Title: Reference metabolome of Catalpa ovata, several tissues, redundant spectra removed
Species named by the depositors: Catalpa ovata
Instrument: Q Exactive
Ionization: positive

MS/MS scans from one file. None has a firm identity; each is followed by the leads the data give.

{"spectrum": "F1", "prec_mz": 694.3999, "energy": 27.5, "mz": [497.3100, 465.2844, 447.2733, 439.2686, 421.2579, 287.1849, 285.1693, 267.1588, 255.1588, 211.1327, 193.1222, 147.1166, 135.1169, 119.0857, 109.1014, 107.0858, 105.0701, 95.0860, 95.0496, 93.0703, 91.0547, 85.0289, 83.0861, 81.0704, 81.0341, 79.0548, 71.0498, 67.0549], "y": [616, 631, 446, 999, 377, 258, 244, 209, 178, 464, 353, 167, 164, 268, 694, 156, 194, 201, 206, 319, 369, 234, 221, 387, 500, 308, 292, 907], "assignment": ["C27H45O8+", "", "", "C24H39O7+", "", "C15H27O5+", "C15H25O5+", "C15H23O4+", "C14H23O4+", "C12H19O3+", "C12H17O2+", "C11H15+", "C10H15+", "C9H11+", "C8H13+", "C8H11+", "C8H9+", "C7H11+", "C6H7O+", "C7H9+", "C7H7+", "C4H5O2+", "C6H11+", "C6H9+", "C5H5O+", "C6H7+", "C4H7O+", "C5H7+"]}
A weak lead: MGDG 24:3;O4, C33H56O14, [M+NH4]+.

{"spectrum": "F2", "prec_mz": 695.3235, "energy": 27.5, "mz": [695.3238, 469.2038, 467.1883, 243.0837, 163.1118, 145.1012, 133.1012, 119.0859, 107.0858, 105.0703, 101.0235, 97.0288, 95.0859, 95.0496, 93.0703, 91.0548, 91.0394, 85.0289, 83.0860, 83.0495, 81.0705, 81.0341, 79.0548, 73.0290, 69.0343, 67.0549, 61.0291, 57.0343], "y": [999, 54, 87, 21, 19, 18, 13, 17, 16, 20, 15, 44, 14, 16, 29, 26, 23, 58, 15, 15, 23, 44, 26, 34, 29, 26, 46, 17], "assignment": ["precursor", "C21H34NaO10+", "C21H32NaO10+", "C9H16NaO6+", "C11H15O+", "C11H13+", "C10H13+", "C9H11+", "C8H11+", "C8H9+", "C4H5O3+", "C5H5O2+", "C7H11+", "C6H7O+", "C7H9+", "C7H7+", "C3H7O3+", "C4H5O2+", "C6H11+", "C5H7O+", "C6H9+", "C5H5O+", "C6H7+", "C3H5O2+", "C4H5O+", "C5H7+", "C2H5O2+", "C3H5O+"]}
Tentative composition C33H52NaO14+.

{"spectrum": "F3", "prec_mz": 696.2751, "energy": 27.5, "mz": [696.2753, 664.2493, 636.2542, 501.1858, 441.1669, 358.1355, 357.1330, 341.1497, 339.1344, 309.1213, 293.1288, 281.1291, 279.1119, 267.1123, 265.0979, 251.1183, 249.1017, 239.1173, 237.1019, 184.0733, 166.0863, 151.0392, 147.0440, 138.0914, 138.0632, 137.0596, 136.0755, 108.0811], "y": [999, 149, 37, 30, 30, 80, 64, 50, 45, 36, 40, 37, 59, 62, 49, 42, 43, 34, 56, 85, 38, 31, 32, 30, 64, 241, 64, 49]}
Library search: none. Candidate ion formulas, none certain: C35H42N3O12+, score 0.16. Losses from the precursor: CH4O to 664.2493, C2H4O2 to 636.2542. Low-mass fragments fit 138.0914 C8H12NO+, 136.0755 C8H10NO+, 108.0811 C7H10N+. Possible markers: 136.0755 (tyrosine immonium).

{"spectrum": "F4", "prec_mz": 696.2850, "energy": 27.5, "mz": [382.1494, 339.1071, 220.0968, 195.0648, 178.0581, 177.0544, 163.0392, 149.0595, 145.0283, 137.0598, 129.0546, 117.0336, 97.0287, 89.0390, 85.0290, 71.0499, 69.0342, 57.0343], "y": [26, 196, 31, 21, 31, 999, 26, 39, 324, 30, 33, 82, 33, 28, 108, 101, 25, 22], "assignment": ["", "C16H19O8+", "", "", "", "C10H9O3+", "", "", "C9H5O2+", "", "", "C8H5O+", "", "", "C4H5O2+", "C4H7O+", "", ""]}
Ion C33H46NO15+, likely [M+NH4]+ of C33H42O15; structure open.

{"spectrum": "F5", "prec_mz": 696.3708, "energy": 27.5, "mz": [517.3109, 516.3079, 498.2979, 453.2995, 184.0732, 124.9999, 119.0856, 107.0858, 105.0701, 104.1073, 98.9845, 93.0703, 91.0547, 86.0969, 81.0704, 79.0549, 71.0736, 67.0549, 60.0816], "y": [37, 587, 78, 35, 961, 272, 26, 23, 28, 999, 40, 24, 28, 521, 20, 22, 70, 22, 167], "assignment": ["", "C26H47NO7P+", "C26H45NO6P+", "", "C5H15NO4P+", "C2H6O4P+", "", "", "", "C5H14NO+", "H4O4P+", "", "", "C5H12N+", "", "", "", "", "C3H10N+"]}
Tentative composition C32H59NO13P+. Class: Glycerophospholipids.

{"spectrum": "F6", "prec_mz": 696.5394, "energy": 27.5, "mz": [696.5414, 534.4866, 518.4924, 516.4769, 504.4761, 280.2630, 272.2578, 262.2526, 250.2526, 245.2260, 133.1010, 121.1012, 119.0857, 107.0858, 105.0701, 96.0812, 95.0859, 95.0733, 94.0655, 93.0702, 91.0546, 83.0861, 82.0656, 81.0704, 79.0548, 69.0706, 67.0549, 55.0550], "y": [32, 64, 78, 248, 38, 52, 52, 999, 57, 47, 33, 48, 48, 41, 39, 58, 62, 60, 139, 77, 65, 42, 58, 80, 66, 62, 84, 44], "assignment": ["precursor", "", "C34H64NO2+", "C34H62NO2+", "", "C18H34NO+", "C16H34NO2+", "C18H32N+", "C17H32N+", "C18H29+", "", "C9H13+", "C9H11+", "C8H11+", "", "C6H10N+", "C7H11+", "", "C6H8N+", "C7H9+", "C7H7+", "C6H11+", "C5H8N+", "C6H9+", "C6H7+", "C5H9+", "C5H7+", "C4H7+"]}
A weak lead: HexCer 34:3;O2, C40H73NO8, [M+H]+.

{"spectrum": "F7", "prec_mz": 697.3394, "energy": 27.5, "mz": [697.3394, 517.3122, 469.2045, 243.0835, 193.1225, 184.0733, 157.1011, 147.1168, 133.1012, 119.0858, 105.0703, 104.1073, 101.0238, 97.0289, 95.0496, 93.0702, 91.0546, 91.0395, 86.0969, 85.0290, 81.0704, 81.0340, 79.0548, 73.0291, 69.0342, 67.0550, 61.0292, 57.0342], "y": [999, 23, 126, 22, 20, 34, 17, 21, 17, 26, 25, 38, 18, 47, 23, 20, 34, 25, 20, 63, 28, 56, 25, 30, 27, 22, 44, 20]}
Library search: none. No formula scored well. Low-mass fragments fit 157.1011 C12H13+, 147.1168 C11H15+, 133.1012 C10H13+, 119.0858 C9H11+, 105.0703 C8H9+, 104.1073 C5H14NO+, 101.0238 C4H5O3+, 97.0289 C5H5O2+, 95.0496 C6H7O+, 93.0702 C7H9+, 91.0546 C7H7+, 91.0395 C3H7O3+, 86.0969 C5H12N+, 85.0290 C4H5O2+, 81.0704 C6H9+, 81.0340 C5H5O+, 79.0548 C6H7+. Possible markers: 104.1073 (choline), 91.0546 (benzyl or tropylium).

{"spectrum": "F8", "prec_mz": 697.4511, "energy": 27.5, "mz": [697.4507, 353.1591, 241.1431, 227.1274, 163.1116, 153.1270, 135.1168, 127.0390, 111.0443, 109.1013, 109.0287, 107.0857, 97.0288, 95.0860, 93.0704, 91.0546, 85.1017, 83.0860, 83.0497, 81.0704, 81.0340, 79.0548, 71.0862, 69.0706, 69.0342, 67.0549, 57.0706, 55.0550], "y": [999, 206, 260, 268, 254, 152, 168, 202, 190, 238, 231, 180, 202, 400, 261, 156, 180, 178, 214, 413, 746, 272, 334, 161, 235, 423, 468, 227], "assignment": ["precursor", "C18H25O7+", "C13H21O4+", "C12H19O4+", "C11H15O+", "C10H17O+", "C10H15+", "C6H7O3+", "C6H7O2+", "C8H13+", "C6H5O2+", "C8H11+", "C5H5O2+", "C7H11+", "C7H9+", "C7H7+", "C6H13+", "C6H11+", "C5H7O+", "C6H9+", "C5H5O+", "C6H7+", "C5H11+", "C5H9+", "C4H5O+", "C5H7+", "C4H9+", "C4H7+"]}
Tentative composition C38H65O11+.

{"spectrum": "F9", "prec_mz": 698.3368, "energy": 27.5, "mz": [309.0956, 193.1586, 176.1509, 175.1479, 173.1323, 163.0387, 147.1167, 147.0437, 145.1008, 137.0594, 133.1010, 121.1013, 119.0855, 119.0491, 109.1013, 107.0857, 105.0700, 95.0858, 93.0703, 91.0545, 85.0288, 83.0859, 81.0704, 81.0341, 79.0549, 69.0705, 67.0550, 55.0550], "y": [43, 68, 30, 999, 30, 22, 43, 329, 29, 37, 269, 34, 385, 43, 35, 54, 102, 57, 30, 53, 35, 23, 33, 22, 24, 80, 25, 33], "assignment": ["", "C13H21O+", "", "C13H19+", "", "", "C11H15+", "C9H7O2+", "", "", "C10H13+", "", "C9H11+", "C8H7O+", "", "C8H11+", "C8H9+", "C7H11+", "", "C7H7+", "", "", "", "", "", "C5H9+", "", ""]}
Tentative composition C34H52NO14+.

{"spectrum": "F10", "prec_mz": 699.3549, "energy": 27.5, "mz": [699.3550, 501.2299, 439.1930, 283.1507, 243.0836, 135.1167, 133.1013, 121.1013, 119.0859, 107.0857, 105.0705, 101.0238, 97.0654, 97.0287, 95.0861, 93.0703, 91.0546, 91.0394, 85.0289, 81.0705, 81.0340, 79.0548, 73.0290, 69.0706, 69.0341, 67.0549, 61.0292, 57.0342], "y": [999, 85, 84, 29, 21, 35, 14, 21, 17, 32, 18, 12, 13, 28, 16, 39, 28, 24, 41, 33, 33, 35, 28, 18, 28, 38, 36, 16], "assignment": ["precursor", "C22H38NaO11+", "C20H32NaO9+", "", "C9H16NaO6+", "C10H15+", "C10H13+", "C9H13+", "C9H11+", "C8H11+", "C8H9+", "C4H5O3+", "C6H9O+", "C5H5O2+", "C7H11+", "C7H9+", "C7H7+", "C3H7O3+", "C4H5O2+", "C6H9+", "C5H5O+", "C6H7+", "C3H5O2+", "C5H9+", "C4H5O+", "C5H7+", "C2H5O2+", "C3H5O+"]}
Tentative composition C33H56NaO14+.

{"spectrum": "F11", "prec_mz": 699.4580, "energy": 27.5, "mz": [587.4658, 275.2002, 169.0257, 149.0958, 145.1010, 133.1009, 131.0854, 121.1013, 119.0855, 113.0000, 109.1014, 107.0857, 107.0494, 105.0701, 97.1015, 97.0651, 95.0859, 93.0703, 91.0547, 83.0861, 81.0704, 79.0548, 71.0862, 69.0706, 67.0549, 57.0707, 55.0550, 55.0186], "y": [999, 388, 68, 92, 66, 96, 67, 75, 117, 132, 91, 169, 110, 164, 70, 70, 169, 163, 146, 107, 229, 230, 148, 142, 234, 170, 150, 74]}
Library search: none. Candidate ion formulas, none certain: C38H68O9P+, score 0.38. Low-mass fragments fit 149.0958 C10H13O+, 145.1010 C11H13+, 133.1009 C10H13+, 131.0854 C10H11+, 121.1013 C9H13+, 119.0855 C9H11+, 109.1014 C8H13+, 107.0857 C8H11+, 107.0494 C7H7O+, 105.0701 C8H9+, 97.1015 C7H13+, 97.0651 C6H9O+, 95.0859 C7H11+, 93.0703 C7H9+, 91.0547 C7H7+, 83.0861 C6H11+, 81.0704 C6H9+, 79.0548 C6H7+.

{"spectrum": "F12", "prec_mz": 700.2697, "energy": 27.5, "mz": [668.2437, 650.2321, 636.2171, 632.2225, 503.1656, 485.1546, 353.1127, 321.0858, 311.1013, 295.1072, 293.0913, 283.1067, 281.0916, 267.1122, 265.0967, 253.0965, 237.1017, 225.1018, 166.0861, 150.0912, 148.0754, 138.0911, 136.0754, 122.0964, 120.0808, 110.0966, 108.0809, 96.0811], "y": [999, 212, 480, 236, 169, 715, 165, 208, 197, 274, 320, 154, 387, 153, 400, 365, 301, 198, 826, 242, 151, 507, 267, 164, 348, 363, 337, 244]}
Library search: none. No formula scored well. Losses from the precursor: CH4O to 668.2437. Low-mass fragments fit 150.0912 C9H12NO+, 148.0754 C9H10NO+, 138.0911 C8H12NO+, 136.0754 C8H10NO+, 122.0964 C8H12N+, 120.0808 C8H10N+, 110.0966 C7H12N+, 108.0809 C7H10N+, 96.0811 C6H10N+. Possible markers: 136.0754 (tyrosine immonium), 120.0808 (phenylalanine immonium).

{"spectrum": "F13", "prec_mz": 700.3888, "energy": 27.5, "mz": [503.2998, 435.2739, 297.1692, 281.1745, 223.1326, 207.1378, 171.1166, 147.1166, 133.1010, 129.0698, 119.0856, 117.0699, 109.1013, 107.0857, 107.0493, 105.0702, 97.1015, 95.0858, 95.0496, 93.0703, 91.0547, 83.0497, 81.0704, 81.0341, 79.0548, 69.0705, 67.0549, 55.0550], "y": [999, 212, 485, 460, 373, 227, 203, 267, 128, 149, 202, 155, 121, 233, 155, 340, 119, 241, 304, 588, 557, 154, 481, 215, 622, 153, 605, 266], "assignment": ["C29H43O7+", "C25H39O6+", "C16H25O5+", "C16H25O4+", "C13H19O3+", "C13H19O2+", "C13H15+", "C11H15+", "C10H13+", "C10H9+", "C9H11+", "C9H9+", "C8H13+", "C8H11+", "C7H7O+", "C8H9+", "C7H13+", "C7H11+", "C6H7O+", "C7H9+", "C7H7+", "C5H7O+", "C6H9+", "C5H5O+", "C6H7+", "C5H9+", "C5H7+", "C4H7+"]}
Ion C35H58NO13+, likely [M+NH4]+ of C35H54O13; structure open.

{"spectrum": "F14", "prec_mz": 700.4252, "energy": 27.5, "mz": [467.3151, 457.3300, 423.3257, 421.3091, 221.1531, 201.1637, 199.1478, 187.1479, 175.1481, 173.1323, 171.1164, 161.1322, 159.1167, 157.1009, 147.1165, 145.1010, 133.1011, 131.0855, 121.1012, 119.0856, 107.0857, 105.0700, 99.0808, 95.0859, 93.0703, 91.0547, 85.0289, 81.0703], "y": [397, 745, 412, 327, 288, 503, 278, 705, 374, 529, 289, 310, 518, 356, 584, 643, 557, 757, 374, 999, 814, 745, 400, 493, 474, 329, 277, 387], "assignment": ["", "", "", "", "C14H21O2+", "C15H21+", "C15H19+", "C14H19+", "C13H19+", "C13H17+", "C13H15+", "C12H17+", "C12H15+", "C12H13+", "C11H15+", "C11H13+", "C10H13+", "C10H11+", "C9H13+", "C9H11+", "C8H11+", "C8H9+", "C6H11O+", "C7H11+", "C7H9+", "C7H7+", "C4H5O2+", "C6H9+"]}
[M+NH4]+ of C36H58O12; a weak lead is CC1(C)CCC2(C(=O)OC3OC(CO)C(O)C(O)C3O)CCC3(C)C(=CCC4C5(C)CC(O)C(O)C(CO)(CO)C5CCC43C)C2C1O or something close to it. Class: Prenol lipids.

{"spectrum": "F15", "prec_mz": 700.4464, "energy": 27.5, "mz": [700.4485, 359.3152, 342.3088, 341.3044, 285.2789, 267.2678, 163.0600, 145.0490, 127.0389, 123.1167, 111.1169, 109.1013, 97.1015, 97.0287, 95.0859, 91.0395, 85.1017, 85.0289, 83.0861, 81.0705, 73.0290, 71.0862, 69.0704, 67.0549, 61.0292, 57.0706, 57.0342, 55.0551], "y": [73, 273, 31, 999, 25, 212, 131, 70, 50, 64, 44, 127, 97, 86, 210, 127, 171, 169, 103, 163, 48, 346, 74, 123, 155, 351, 33, 52], "assignment": ["precursor", "C21H43O4+", "", "C21H41O3+", "", "C18H35O+", "C6H11O5+", "C6H9O4+", "C6H7O3+", "C9H15+", "C8H15+", "C8H13+", "C7H13+", "C5H5O2+", "C7H11+", "C3H7O3+", "C6H13+", "C4H5O2+", "C6H11+", "C6H9+", "C3H5O2+", "C5H11+", "C5H9+", "C5H7+", "C2H5O2+", "C4H9+", "", "C4H7+"]}
Tentative composition C33H66NO14+.
